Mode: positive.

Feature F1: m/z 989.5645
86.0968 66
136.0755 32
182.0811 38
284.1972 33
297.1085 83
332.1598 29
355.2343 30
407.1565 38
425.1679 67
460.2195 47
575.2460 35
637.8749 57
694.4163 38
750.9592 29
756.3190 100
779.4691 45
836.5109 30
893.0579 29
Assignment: Small ions: 136.0755 C8H10NO+, 86.0968 C5H12N+. Possible markers: 136.0755 (tyrosine immonium), 86.0968 (leucine or isoleucine immonium). RT = 17.8 min

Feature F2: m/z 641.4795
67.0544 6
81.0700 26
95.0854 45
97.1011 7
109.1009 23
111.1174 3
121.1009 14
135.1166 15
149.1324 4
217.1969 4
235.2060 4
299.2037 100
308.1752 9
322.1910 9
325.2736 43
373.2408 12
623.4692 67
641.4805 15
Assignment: Losses from the precursor: H2O to 623.4692. Small ions: 135.1166 C10H15+, 121.1009 C9H13+, 109.1009 C8H13+, 97.1011 C7H13+, 95.0854 C7H11+, 81.0700 C6H9+, 67.0544 C5H7+. RT = 19.8 min

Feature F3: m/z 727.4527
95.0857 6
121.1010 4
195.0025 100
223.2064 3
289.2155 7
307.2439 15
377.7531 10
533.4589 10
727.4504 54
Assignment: Best ion formula, uncertain: C37H69NaO10P+. RT = 17.6 min.
Annotated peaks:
  727.4504: C37H69NaO10P+ precursor
  289.2155: C19H29O2+
  195.0025: C3H9NaO6P+
  121.1010: C9H13+
  95.0857: C7H11+

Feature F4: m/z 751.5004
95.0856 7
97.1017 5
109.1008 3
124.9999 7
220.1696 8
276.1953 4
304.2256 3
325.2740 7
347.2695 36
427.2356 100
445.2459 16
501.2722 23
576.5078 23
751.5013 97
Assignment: Small ions: 95.0856 C7H11+. Tentative formulas, best first: C41H72N2O8P+ (score 0.23, explains 100%). RT = 19.7 min

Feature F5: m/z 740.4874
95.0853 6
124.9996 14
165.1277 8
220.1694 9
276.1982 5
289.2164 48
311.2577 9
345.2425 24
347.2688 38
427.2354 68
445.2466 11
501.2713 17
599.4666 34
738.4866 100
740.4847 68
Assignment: Losses from the precursor: C2H8NO4P to 599.4666. Small ions: 165.1277 C11H17O+, 95.0853 C7H11+. RT = 19.0 min

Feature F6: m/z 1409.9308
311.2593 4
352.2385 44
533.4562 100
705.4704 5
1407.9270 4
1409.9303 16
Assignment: Best ion formula, uncertain: C74H139O20P2+. This ion alone may not settle the call. Some main peaks are unassigned, so the spectrum may be mixed. RT = 17.6 min

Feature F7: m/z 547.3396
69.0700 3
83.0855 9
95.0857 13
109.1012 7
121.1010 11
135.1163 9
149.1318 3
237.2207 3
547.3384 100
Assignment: Best ion formula, uncertain: C33H48NaO5+. This ion alone may not settle the call. RT = 18.3 min.
Annotated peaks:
  547.3384: C33H48NaO5+ precursor
  237.2207: C16H29O+
  149.1318: C11H17+
  135.1163: C10H15+
  121.1010: C9H13+
  109.1012: C8H13+
  95.0857: C7H11+
  83.0855: C6H11+
  69.0700: C5H9+

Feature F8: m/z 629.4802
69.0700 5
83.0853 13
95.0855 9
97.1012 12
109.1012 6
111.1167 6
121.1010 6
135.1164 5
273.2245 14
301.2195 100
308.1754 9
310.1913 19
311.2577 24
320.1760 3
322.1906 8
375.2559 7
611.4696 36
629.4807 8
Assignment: Losses from the precursor: H2O to 611.4696. Small ions: 135.1164 C10H15+, 121.1010 C9H13+, 111.1167 C8H15+, 109.1012 C8H13+, 97.1012 C7H13+, 95.0855 C7H11+, 83.0853 C6H11+. RT = 20.1 min

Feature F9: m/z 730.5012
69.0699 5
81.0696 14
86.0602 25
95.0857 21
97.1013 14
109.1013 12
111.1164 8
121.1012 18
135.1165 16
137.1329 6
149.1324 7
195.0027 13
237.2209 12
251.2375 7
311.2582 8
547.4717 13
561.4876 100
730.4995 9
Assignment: Likely the lipid PE 34:3;O (C39H72NO9P, [M+H]+). This scan alone may not settle the call. RT = 18.5 min.
Annotated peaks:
  730.4995: C39H73NO9P+ precursor
  561.4876: C36H65O4+
  547.4717: C35H63O4+
  311.2582: C19H35O3+
  251.2375: C17H31O+
  237.2209: C16H29O+
  149.1324: C11H17+
  137.1329: C10H17+
  135.1165: C10H15+
  121.1012: C9H13+
  111.1164: C8H15+
  109.1013: C8H13+
  97.1013: C7H13+
  95.0857: C7H11+
  86.0602: C4H8NO+
  81.0696: C6H9+
  69.0699: C5H9+

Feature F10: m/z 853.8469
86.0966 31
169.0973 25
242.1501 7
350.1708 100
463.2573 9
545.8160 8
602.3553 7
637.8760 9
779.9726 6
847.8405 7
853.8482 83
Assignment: Small ions: 169.0973 C8H13N2O2+, 86.0966 C5H12N+. Possible markers: 86.0966 (leucine or isoleucine immonium). RT = 19.2 min

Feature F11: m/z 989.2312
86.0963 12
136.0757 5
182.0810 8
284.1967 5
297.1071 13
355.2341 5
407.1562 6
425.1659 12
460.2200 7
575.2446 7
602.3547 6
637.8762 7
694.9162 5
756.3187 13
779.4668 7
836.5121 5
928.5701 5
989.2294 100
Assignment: Small ions: 136.0757 C8H10NO+, 86.0963 C5H12N+. Possible markers: 136.0757 (tyrosine immonium), 86.0963 (leucine or isoleucine immonium). RT = 17.8 min

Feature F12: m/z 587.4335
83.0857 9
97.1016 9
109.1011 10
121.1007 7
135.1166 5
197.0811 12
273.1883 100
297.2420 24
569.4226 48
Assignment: Losses from the precursor: H2O to 569.4226. Small ions: 135.1166 C10H15+, 121.1007 C9H13+, 109.1011 C8H13+, 97.1016 C7H13+, 83.0857 C6H11+. Tentative formulas, best first: C33H63O6S+ (score 0.44, explains 100%). RT = 18.4 min

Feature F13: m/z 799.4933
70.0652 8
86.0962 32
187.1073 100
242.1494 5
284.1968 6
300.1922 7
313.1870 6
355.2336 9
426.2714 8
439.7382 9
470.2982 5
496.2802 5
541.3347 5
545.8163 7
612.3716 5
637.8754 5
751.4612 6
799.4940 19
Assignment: Small ions: 86.0962 C5H12N+, 70.0652 C4H8N+. Possible markers: 86.0962 (leucine or isoleucine immonium). RT = 19.5 min

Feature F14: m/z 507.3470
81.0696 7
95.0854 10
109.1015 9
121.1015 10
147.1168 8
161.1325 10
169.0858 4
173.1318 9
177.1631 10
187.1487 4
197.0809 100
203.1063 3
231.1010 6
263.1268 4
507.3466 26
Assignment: Tentative formulas, best first: C33H47O4+ (score 0.87, explains 100%). Under C33H47O4+: assigned ions: 263.1268 C15H19O4+, 231.1010 C14H15O3+, 197.0809 C10H13O4+, 187.1487 C14H19+, 177.1631 C13H21+, 173.1318 C13H17+, 161.1325 C12H17+, 147.1168 C11H15+, 121.1015 C9H13+, 109.1015 C8H13+, 95.0854 C7H11+, 81.0696 C6H9+. RT = 18.3 min

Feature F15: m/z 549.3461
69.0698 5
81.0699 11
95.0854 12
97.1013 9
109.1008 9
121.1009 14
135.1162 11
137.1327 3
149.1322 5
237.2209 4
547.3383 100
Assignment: Small ions: 135.1162 C10H15+, 121.1009 C9H13+, 109.1008 C8H13+, 97.1013 C7H13+, 95.0854 C7H11+, 81.0699 C6H9+. RT = 18.3 min

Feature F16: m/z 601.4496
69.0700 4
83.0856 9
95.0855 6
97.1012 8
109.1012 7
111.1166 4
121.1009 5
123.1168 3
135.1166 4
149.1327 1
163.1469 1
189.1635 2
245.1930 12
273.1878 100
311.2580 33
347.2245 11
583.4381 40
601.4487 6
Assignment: Losses from the precursor: H2O to 583.4381. Small ions: 109.1012 C8H13+, 97.1012 C7H13+, 95.0855 C7H11+, 83.0856 C6H11+. Tentative formulas, best first: C34H65O6S+ (score 0.48, explains 98%). RT = 18.9 min

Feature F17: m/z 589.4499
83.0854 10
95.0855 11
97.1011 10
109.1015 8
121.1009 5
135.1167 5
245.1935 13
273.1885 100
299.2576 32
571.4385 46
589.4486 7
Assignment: Losses from the precursor: H2O to 571.4385. Small ions: 121.1009 C9H13+, 109.1015 C8H13+, 97.1011 C7H13+, 95.0855 C7H11+, 83.0854 C6H11+. Tentative formulas, best first: C33H65O6S+ (score 0.32, explains 100%). RT = 19.3 min

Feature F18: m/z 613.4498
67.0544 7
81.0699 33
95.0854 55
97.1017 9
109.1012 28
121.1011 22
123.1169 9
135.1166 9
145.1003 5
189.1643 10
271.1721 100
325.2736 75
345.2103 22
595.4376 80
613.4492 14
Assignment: Small ions: 135.1166 C10H15+, 123.1169 C9H15+, 121.1011 C9H13+, 109.1012 C8H13+, 97.1017 C7H13+, 95.0854 C7H11+, 81.0699 C6H9+, 67.0544 C5H7+. Tentative formulas, best first: C35H65O6S+ (score 0.20, explains 97%). RT = 18.8 min

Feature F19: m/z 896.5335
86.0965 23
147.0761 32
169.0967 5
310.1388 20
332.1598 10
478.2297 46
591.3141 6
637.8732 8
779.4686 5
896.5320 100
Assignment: Small ions: 147.0761 C5H11N2O3+, 86.0965 C5H12N+. Possible markers: 86.0965 (leucine or isoleucine immonium). RT = 18.4 min

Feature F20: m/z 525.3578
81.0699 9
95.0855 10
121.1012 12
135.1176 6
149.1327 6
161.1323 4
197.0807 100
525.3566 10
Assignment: Best ion formula, uncertain: C33H49O5+. This ion alone may not settle the call. RT = 18.2 min.
Annotated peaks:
  525.3566: C33H49O5+ precursor
  197.0807: C10H13O4+
  161.1323: C12H17+
  149.1327: C11H17+
  135.1176: C10H15+
  121.1012: C9H13+
  95.0855: C7H11+
  81.0699: C6H9+

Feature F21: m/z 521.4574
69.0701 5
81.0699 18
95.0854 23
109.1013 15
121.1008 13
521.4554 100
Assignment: Tentative formulas, best first: C33H61O4+ (score 0.63, explains 100%). Under C33H61O4+: fragments: 121.1008 C9H13+, 109.1013 C8H13+, 95.0854 C7H11+, 81.0699 C6H9+, 69.0701 C5H9+. RT = 17.7 min

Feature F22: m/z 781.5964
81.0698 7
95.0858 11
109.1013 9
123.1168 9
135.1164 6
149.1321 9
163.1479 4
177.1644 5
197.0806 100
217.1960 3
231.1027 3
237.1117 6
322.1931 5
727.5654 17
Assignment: Losses from the precursor: 3 H2O to 727.5654. Small ions: 149.1321 C11H17+, 135.1164 C10H15+, 123.1168 C9H15+, 109.1013 C8H13+, 95.0858 C7H11+, 81.0698 C6H9+. RT = 19.4 min

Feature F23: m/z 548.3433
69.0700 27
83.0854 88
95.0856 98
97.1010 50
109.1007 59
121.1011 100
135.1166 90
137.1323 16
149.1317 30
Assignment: Tentative formulas, best first: C27H50NO10+ (score 0.78, explains 92%). Under C27H50NO10+: fragment formulas: 149.1317 C11H17+, 137.1323 C10H17+, 135.1166 C10H15+, 121.1011 C9H13+, 109.1007 C8H13+, 97.1010 C7H13+, 95.0856 C7H11+, 83.0854 C6H11+, 69.0700 C5H9+. RT = 18.3 min

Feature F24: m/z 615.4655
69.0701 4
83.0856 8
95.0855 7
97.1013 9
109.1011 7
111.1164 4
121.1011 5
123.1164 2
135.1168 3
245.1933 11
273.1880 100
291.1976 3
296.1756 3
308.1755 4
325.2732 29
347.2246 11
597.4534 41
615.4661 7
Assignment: Losses from the precursor: H2O to 597.4534. Small ions: 109.1011 C8H13+, 97.1013 C7H13+, 95.0855 C7H11+, 83.0856 C6H11+. Tentative formulas, best first: C35H67O6S+ (score 0.20, explains 93%). RT = 19.5 min

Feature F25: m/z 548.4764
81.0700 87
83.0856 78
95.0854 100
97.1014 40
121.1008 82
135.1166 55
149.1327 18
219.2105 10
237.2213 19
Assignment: Best ion formula, uncertain: C35H63O4+. What was isolated is the M+1 isotope of that ion. RT = 18.3 min

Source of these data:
Organism or sample type: Pseudoalteromonas
Instrument: impact II
Study design: Bacteria isolated from Scleractinia corals were cultured on agar or in broth and extracted, either wet or lyophilized. Extracts were tested for activity against pathogenic Vibrio, relevant to Stony Coral Tissue Loss Disease. Media, solvent and LC-MS blanks are included.
Preparation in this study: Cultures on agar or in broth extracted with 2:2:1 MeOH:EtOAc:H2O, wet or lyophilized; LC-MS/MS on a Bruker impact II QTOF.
Strain: DL2-2.2
Extract: Lyophilized
Medium: agar
Data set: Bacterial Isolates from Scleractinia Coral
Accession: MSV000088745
